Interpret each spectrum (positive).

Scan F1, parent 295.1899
(69.0338 22) C4H5O+, (71.0495 39) C4H7O+, (81.0701 32) C6H9+, (83.0493 21) C5H7O+, (93.0700 42) C7H9+, (95.0492 24) C6H7O+, (95.0856 55) C7H11+, (97.0649 22) C6H9O+, (99.0441 39) C5H7O2+, (99.0806 22) C6H11O+, (107.0856 44) C8H11+, (109.0649 38) C7H9O+, (109.1013 32) C8H13+, (111.0805 28) C7H11O+, (119.0856 26) C9H11+, (121.1013 36), (123.0805 32), (125.0598 54) C7H9O2+, (125.0961 38), (127.0754 25) C7H11O2+, (127.1118 43) C8H15O+, (133.1012 26) C10H13+, (135.0805 27) C9H11O+, (145.1013 23) C11H13+, (149.0963 35) C10H13O+, (149.1326 21) C11H17+, (153.0912 35) C9H13O2+, (155.1066 28) C9H15O2+, (163.1120 27) C11H15O+, (167.1068 39) C10H15O2+, (191.1067 33) C12H15O2+, (195.1018 26) C11H15O3+, (209.1174 100) C12H17O3+ (C5H10O lost), (259.1692 28) C17H23O2+ (2 H2O lost), (277.1797 45) C17H25O3+ (H2O lost), (295.1873 35) precursor
Ion C17H27O4+, likely [M+H]+ of C17H26O4; structure open. RT 2.6 min.

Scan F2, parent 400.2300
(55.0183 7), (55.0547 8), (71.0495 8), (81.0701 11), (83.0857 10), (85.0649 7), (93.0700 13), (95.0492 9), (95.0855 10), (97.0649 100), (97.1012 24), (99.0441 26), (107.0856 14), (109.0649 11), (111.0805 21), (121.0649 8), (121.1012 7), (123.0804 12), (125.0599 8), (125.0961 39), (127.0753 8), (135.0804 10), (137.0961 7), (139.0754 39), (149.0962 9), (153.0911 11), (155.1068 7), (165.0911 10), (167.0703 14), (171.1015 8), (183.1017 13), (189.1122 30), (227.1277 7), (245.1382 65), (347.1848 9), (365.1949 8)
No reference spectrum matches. Tentative formulas, best first: C20H34NO7+ (100% of fragment height). Small ions: 107.0856 C8H11+, 97.1012 C7H13+, 95.0855 C7H11+, 93.0700 C7H9+, 83.0857 C6H11+, 81.0701 C6H9+, 55.0547 C4H7+, 55.0183 C3H3O+. RT 2.6 min.

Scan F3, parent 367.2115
(59.0497 22) C3H7O+, (67.0546 8) C5H7+, (71.0495 24) C4H7O+, (81.0701 17) C6H9+, (83.0493 9) C5H7O+, (93.0700 22) C7H9+, (95.0492 15) C6H7O+, (95.0856 18) C7H11+, (97.0649 11) C6H9O+, (99.0442 100) C5H7O2+, (99.0805 15) C6H11O+, (101.0599 11) C5H9O2+, (105.0700 9) C8H9+, (107.0856 17) C8H11+, (109.0649 45) C7H9O+, (109.1013 10) C8H13+, (119.0856 15) C9H11+, (121.1013 8), (123.0418 10) C5H8NaO2+, (123.0805 25), (125.0598 20) C7H9O2+, (125.0962 10), (127.0755 13) C7H11O2+, (133.1012 11) C10H13+, (135.0805 9) C9H11O+, (137.0961 21) C9H13O+, (145.1013 9) C11H13+, (147.0806 11) C10H11O+, (147.1168 8) C11H15+, (149.0963 8) C10H13O+, (165.0912 37) C10H13O2+, (183.1018 18) C10H15O3+, (225.1102 8) C10H18NaO4+, (275.2005 9) C18H27O2+ (H5NaO4 lost), (349.2006 11) C18H30NaO5+ (H2O lost), (367.2102 64) precursor
Ion formula probably C18H32NaO6+. RT 2.7 min.

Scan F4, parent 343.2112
(59.0496 78) C3H7O+, (71.0495 23) C4H7O+, (81.0701 17) C6H9+, (83.0493 12) C5H7O+, (85.0650 15) C5H9O+, (93.0700 16) C7H9+, (95.0492 15) C6H7O+, (95.0856 24) C7H11+, (97.0649 16) C6H9O+, (99.0441 39) C5H7O2+, (99.0804 13) C6H11O+, (105.0336 13) C7H5O+, (107.0856 24) C8H11+, (109.0649 20) C7H9O+, (109.1013 14) C8H13+, (111.0805 13) C7H11O+, (119.0856 13) C9H11+, (121.1012 13), (123.0805 23), (125.0598 12) C7H9O2+, (125.0962 30), (127.0754 16) C7H11O2+, (137.0962 14) C9H13O+, (141.0910 12) C8H13O2+, (143.1068 23) C8H15O2+, (153.0911 14) C9H13O2+, (155.1067 20) C9H15O2+, (163.0754 22) C10H11O2+, (165.0911 12) C10H13O2+, (181.0496 100) C9H9O4+, (183.1018 18) C10H15O3+, (267.1589 13) C15H23O4+ (C3H8O2 lost), (289.1792 14) C18H25O3+ (3 H2O lost), (291.1586 16) C17H23O4+ (CH8O2 lost), (307.1896 15) C18H27O4+ (2 H2O lost), (309.1689 33) C17H25O5+ (CH6O lost)
Ion C18H31O6+, likely [M+H]+ of C18H30O6; structure open. RT 2.7 min.

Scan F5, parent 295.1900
(69.0338 8) C4H5O+, (71.0495 11) C4H7O+, (81.0701 5) C6H9+, (93.0700 6) C7H9+, (95.0856 12) C7H11+, (97.0649 6) C6H9O+, (99.0805 5) C6H11O+, (105.0700 3), (107.0857 5) C8H11+, (109.0649 3), (109.1012 3), (119.0856 4) C9H11+, (121.0649 4) C8H9O+, (121.1012 12), (123.0805 5), (125.0598 29) C7H9O2+, (125.0961 3), (127.1118 23) C8H15O+, (128.1152 3), (135.1168 6) C10H15+, (145.1014 4) C11H13+, (147.1169 3), (149.0963 4), (155.1068 11) C9H15O2+, (163.1119 15) C11H15O+, (173.0962 4), (179.1068 4) C11H15O2+, (181.1224 11) C11H17O2+, (183.1379 5) C11H19O2+, (191.1066 14) C12H15O2+, (197.1173 5) C11H17O3+ (C6H10O lost), (209.1174 100) C12H17O3+ (C5H10O lost), (210.1208 13), (259.1689 4), (277.1794 8) C17H25O3+ (H2O lost), (295.1893 8) precursor
Ion C17H27O4+, likely [M+H]+ of C17H26O4; structure open. RT 2.7 min.

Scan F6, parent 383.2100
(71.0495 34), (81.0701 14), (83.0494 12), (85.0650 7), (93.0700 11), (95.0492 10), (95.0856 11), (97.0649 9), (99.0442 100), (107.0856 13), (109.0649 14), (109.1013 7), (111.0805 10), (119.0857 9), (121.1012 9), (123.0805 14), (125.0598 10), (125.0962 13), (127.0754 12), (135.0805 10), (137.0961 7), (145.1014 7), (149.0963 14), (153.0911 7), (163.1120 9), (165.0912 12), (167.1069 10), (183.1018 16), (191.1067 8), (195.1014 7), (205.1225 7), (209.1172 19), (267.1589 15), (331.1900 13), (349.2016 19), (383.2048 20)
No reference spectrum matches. No confident formula. Small ions: 145.1014 C11H13+, 119.0857 C9H11+, 109.1013 C8H13+, 107.0856 C8H11+, 95.0856 C7H11+, 93.0700 C7H9+, 81.0701 C6H9+. RT 2.8 min.

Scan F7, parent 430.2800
(59.0496 29) C3H7O+, (71.0495 42) C4H7O+, (81.0701 44) C6H9+, (83.0494 30) C5H7O+, (85.0649 34) C5H9O+, (93.0700 41) C7H9+, (95.0492 32) C6H7O+, (95.0856 38) C7H11+, (97.1013 37) C7H13+, (99.0441 72) C5H7O2+, (105.0700 26) C8H9+, (107.0856 65) C8H11+, (109.0649 45) C7H9O+, (109.1013 38) C8H13+, (111.0806 26) C7H11O+, (119.0856 29) C9H11+, (121.1012 33), (123.0806 41), (125.0961 100), (127.0754 42) C7H11O2+, (127.1118 62) C8H15O+, (133.1012 41) C10H13+, (137.0962 26) C9H13O+, (143.1068 60) C8H15O2+, (149.0961 35) C10H13O+, (151.1119 29) C10H15O+, (153.0911 50) C9H13O2+, (155.1068 48) C9H15O2+, (163.1119 28) C11H15O+, (167.1068 34) C10H15O2+, (183.1017 31) C10H15O3+, (189.1122 26) C9H17O4+, (209.1174 62) C12H17O3+, (359.2217 27) C22H31O4+ (H9NO3 lost), (377.2324 71) C22H33O5+ (2 H2O + NH3 lost), (395.2447 37) C22H35O6+ (H2O + NH3 lost)
Ion C22H40NO7+, likely [M+NH4]+ of C22H36O7; structure open. RT 2.9 min.

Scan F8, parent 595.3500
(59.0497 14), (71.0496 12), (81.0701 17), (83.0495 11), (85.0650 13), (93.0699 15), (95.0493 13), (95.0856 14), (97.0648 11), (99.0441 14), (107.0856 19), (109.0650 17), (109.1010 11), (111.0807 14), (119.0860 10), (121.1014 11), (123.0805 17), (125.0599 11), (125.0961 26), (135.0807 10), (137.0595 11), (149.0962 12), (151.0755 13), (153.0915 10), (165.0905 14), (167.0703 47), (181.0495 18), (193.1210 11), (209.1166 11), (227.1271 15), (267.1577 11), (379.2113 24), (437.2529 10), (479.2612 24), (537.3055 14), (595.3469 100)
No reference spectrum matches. Tentative formulas, best first: C32H51O10+ (100% of fragment height). Small ions: 119.0860 C9H11+, 109.1010 C8H13+, 107.0856 C8H11+, 95.0856 C7H11+, 93.0699 C7H9+, 81.0701 C6H9+, 71.0496 C4H7O+, 59.0497 C3H7O+. RT 2.9 min.

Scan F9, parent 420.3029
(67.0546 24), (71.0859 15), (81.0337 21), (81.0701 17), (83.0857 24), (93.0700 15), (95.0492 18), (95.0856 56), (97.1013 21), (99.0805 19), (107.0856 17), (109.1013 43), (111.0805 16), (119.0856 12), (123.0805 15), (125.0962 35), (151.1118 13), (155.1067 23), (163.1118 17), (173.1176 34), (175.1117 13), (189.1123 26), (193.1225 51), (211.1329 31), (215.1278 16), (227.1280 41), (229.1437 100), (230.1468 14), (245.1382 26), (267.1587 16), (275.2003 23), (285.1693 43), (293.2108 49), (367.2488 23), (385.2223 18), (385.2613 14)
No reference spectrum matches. No confident formula. Small ions: 119.0856 C9H11+, 109.1013 C8H13+, 107.0856 C8H11+, 97.1013 C7H13+, 95.0856 C7H11+, 93.0700 C7H9+, 83.0857 C6H11+, 81.0701 C6H9+, 71.0859 C5H11+, 67.0546 C5H7+. RT 3.0 min.

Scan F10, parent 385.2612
(55.0548 28) C4H7+, (67.0546 59) C5H7+, (71.0859 48) C5H11+, (79.0544 22) C6H7+, (81.0701 42) C6H9+, (83.0857 39) C6H11+, (93.0700 38) C7H9+, (95.0492 31) C6H7O+, (95.0856 100) C7H11+, (97.0648 20) C6H9O+, (97.1013 47) C7H13+, (99.0441 28) C5H7O2+, (99.0805 47) C6H11O+, (107.0856 41) C8H11+, (109.1013 72) C8H13+, (111.0805 24) C7H11O+, (119.0856 23) C9H11+, (121.1013 26), (123.0805 25), (125.0962 62), (133.1012 22) C10H13+, (137.0962 21) C9H13O+, (139.1118 28) C9H15O+, (149.0963 22) C10H13O+, (151.1118 30) C10H15O+, (155.1067 36) C9H15O2+, (163.1120 39) C11H15O+, (173.1174 31) C9H17O3+, (189.1122 34) C9H17O4+, (227.1279 27) C12H19O4+, (229.1432 28) C12H21O4+, (275.2003 43) C18H27O2+, (293.2107 91) C18H29O3+ (C3H8O3 lost), (294.2140 20), (367.2494 29) C21H35O5+ (H2O lost), (385.2595 20) precursor
Ion formula probably C21H37O6+. RT 3.0 min.

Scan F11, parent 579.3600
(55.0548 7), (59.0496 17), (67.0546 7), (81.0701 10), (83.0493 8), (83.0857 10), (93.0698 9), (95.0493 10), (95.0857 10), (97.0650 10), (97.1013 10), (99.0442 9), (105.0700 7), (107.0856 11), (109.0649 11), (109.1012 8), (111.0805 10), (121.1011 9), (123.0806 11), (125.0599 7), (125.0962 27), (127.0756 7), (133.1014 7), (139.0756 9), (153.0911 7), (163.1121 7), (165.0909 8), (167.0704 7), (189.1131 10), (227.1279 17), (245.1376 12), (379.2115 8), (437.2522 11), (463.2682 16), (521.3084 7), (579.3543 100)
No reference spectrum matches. No confident formula. Small ions: 133.1014 C10H13+, 109.1012 C8H13+, 107.0856 C8H11+, 105.0700 C8H9+, 97.1013 C7H13+, 95.0857 C7H11+, 93.0698 C7H9+, 83.0857 C6H11+, 81.0701 C6H9+, 67.0546 C5H7+, 59.0496 C3H7O+, 55.0548 C4H7+. RT 3.0 min.

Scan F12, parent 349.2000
(67.0546 15) C5H7+, (71.0495 13) C4H7O+, (71.0859 14) C5H11+, (81.0701 25) C6H9+, (83.0857 14) C6H11+, (85.0650 14) C5H9O+, (93.0700 21) C7H9+, (95.0492 12) C6H7O+, (95.0857 28) C7H11+, (97.0649 11) C6H9O+, (99.0442 20) C5H7O2+, (99.0806 21) C6H11O+, (107.0856 19) C8H11+, (109.0649 15) C7H9O+, (109.1013 30) C8H13+, (111.0806 16) C7H11O+, (119.0856 12) C9H11+, (121.1013 17), (123.0806 21), (125.0962 19), (133.1013 15) C10H13+, (135.0806 14) C9H11O+, (137.0963 12) C9H13O+, (139.0755 12) C8H11O2+, (141.0908 12) C8H13O2+, (149.0963 12) C10H13O+, (151.0755 13) C9H11O2+, (151.1119 12) C10H15O+, (165.0911 12) C10H13O2+, (175.0965 11) C8H15O4+, (183.1019 11) C10H15O3+, (235.1694 15) C15H23O2+, (243.1584 14), (249.1850 27) C16H25O2+, (315.1807 12), (349.1991 100) precursor
Ion formula probably C18H30NaO5+. This ion alone may not settle the call. RT 3.1 min.

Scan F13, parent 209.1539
(69.0338 8) C4H5O+, (71.0495 45) C4H7O+, (81.0701 14) C6H9+, (84.9599 18), (85.0650 15) C5H9O+, (93.0700 24) C7H9+, (95.0492 9) C6H7O+, (95.0856 16) C7H11+, (99.0441 75) C5H7O2+, (99.0805 10) C6H11O+, (105.0700 11) C8H9+, (107.0856 20) C8H11+, (109.0649 15) C7H9O+, (109.1013 19) C8H13+, (111.0805 15) C7H11O+ (C6H10O lost), (119.0856 12) C9H11+ (C4H10O2 lost), (121.0649 7) C8H9O+ (C5H12O lost), (121.1012 15), (123.0805 100), (124.0839 9), (127.1117 9) C8H15O+ (C5H6O lost), (131.0856 12) C10H11+ (C3H10O2 lost), (133.1012 46) C10H13+ (C3H8O2 lost), (135.0805 18) C9H11O+ (C4H10O lost), (139.0390 23), (143.9969 7), (145.1013 7) C11H13+ (C2H8O2 lost), (149.0599 8), (149.0962 11) C10H13O+ (C3H8O lost), (149.1326 16) C11H17+ (C2H4O2 lost), (151.1119 61) C10H15O+ (C3H6O lost), (153.0911 22) C9H13O2+ (C4H8 lost), (163.1120 7) C11H15O+ (C2H6O lost), (173.1327 20) C13H17+ (2 H2O lost), (191.1431 17) C13H19O+ (H2O lost), (209.1537 24) precursor
Ion C13H21O2+, likely [M+H]+ of C13H20O2; structure open. RT 3.1 min.
Structure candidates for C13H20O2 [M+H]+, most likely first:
- CC(=O)C=CC12OC1(C)CCCC2(C)C: 0.11
- 3,5,5-trimethyl-4-(3-oxobutyl)cyclohex-2-en-1-one, CC(=O)CCC1C(C)=CC(=O)CC1(C)C: 0.09
- something else: 0.80

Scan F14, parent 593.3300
(55.0548 23) C4H7+, (59.0497 50) C3H7O+, (67.0546 21) C5H7+, (71.0494 24) C4H7O+, (81.0702 31) C6H9+, (83.0493 25) C5H7O+, (83.0857 40) C6H11+, (85.0650 23) C5H9O+, (93.0699 27) C7H9+, (95.0491 23) C6H7O+, (95.0857 38) C7H11+, (97.0649 23) C6H9O+, (97.1013 36) C7H13+, (99.0442 26) C5H7O2+, (107.0857 41) C8H11+, (109.0648 33) C7H9O+, (109.1012 27) C8H13+, (111.0805 36) C7H11O+, (121.1012 23), (123.0806 39), (125.0961 89), (135.0806 23) C9H11O+, (139.0753 22) C8H11O2+, (141.0910 24) C8H13O2+, (143.1069 20) C8H15O2+, (151.0752 26) C9H11O2+, (153.0913 25) C9H13O2+, (175.0965 23) C8H15O4+, (189.1121 45) C9H17O4+, (193.1211 20), (213.1120 38) C11H17O4+, (227.1278 67) C12H19O4+, (231.1211 20) C9H20NaO5+, (245.1382 43) C12H21O5+, (377.1932 29) C19H30NaO6+, (593.3289 100) precursor
Ion C30H50NaO10+, likely [M+Na]+ of C30H50O10; structure open. This ion alone may not settle the call. RT 3.1 min.

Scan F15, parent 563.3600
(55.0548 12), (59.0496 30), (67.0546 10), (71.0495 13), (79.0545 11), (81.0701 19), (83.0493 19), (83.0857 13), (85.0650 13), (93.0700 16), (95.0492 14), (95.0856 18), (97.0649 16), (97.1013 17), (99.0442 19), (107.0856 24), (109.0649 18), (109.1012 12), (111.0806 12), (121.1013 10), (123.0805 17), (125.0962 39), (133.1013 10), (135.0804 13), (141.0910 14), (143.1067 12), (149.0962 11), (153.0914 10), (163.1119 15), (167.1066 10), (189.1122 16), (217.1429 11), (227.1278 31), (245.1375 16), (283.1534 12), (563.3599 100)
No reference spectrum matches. Tentative formulas, best first: C32H51O8+ (100% of fragment height). Small ions: 133.1013 C10H13+, 109.1012 C8H13+, 107.0856 C8H11+, 97.1013 C7H13+, 95.0856 C7H11+, 93.0700 C7H9+, 83.0857 C6H11+, 81.0701 C6H9+, 79.0545 C6H7+, 67.0546 C5H7+, 59.0496 C3H7O+, 55.0548 C4H7+. RT 3.1 min.

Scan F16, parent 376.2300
(67.0546 34) C5H7+, (71.0495 32) C4H7O+, (81.0701 53) C6H9+, (85.0649 35) C5H9O+, (93.0700 58) C7H9+, (95.0856 78) C7H11+, (97.0648 33) C6H9O+, (99.0441 71) C5H7O2+, (99.0805 41) C6H11O+, (107.0855 59) C8H11+, (109.0648 34) C7H9O+, (109.1013 60) C8H13+, (111.0441 29) C6H7O2+, (111.0805 39) C7H11O+, (119.0856 40) C9H11+, (121.1012 43), (123.0805 73), (125.0961 83), (127.1117 35) C8H15O+, (133.1012 35) C10H13+, (135.0804 38) C9H11O+, (141.0910 40) C8H13O2+, (145.1012 29) C11H13+, (149.0963 47) C10H13O+, (151.0755 30) C9H11O2+, (153.0911 46) C9H13O2+, (155.1067 82) C9H15O2+, (163.1119 47) C11H15O+, (167.1068 31) C10H15O2+, (171.1016 30) C9H15O3+, (181.1224 38) C11H17O2+, (187.0965 35) C9H15O4+, (189.1121 43) C9H17O4+, (191.1066 56) C12H15O2+, (209.1168 35), (227.1278 100) C12H19O4+
Ion formula probably C18H34NO7+. A better scan would help confirm this. RT 3.2 min.

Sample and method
Organism or sample type: Homo sapiens
Mass spectrometer: Q Exactive
This injection: method: C18 reverse phase, positive ESI, Q Exactive; time: day 1; extract: ethanol-water (9:1); material: arm skin swab
Accession: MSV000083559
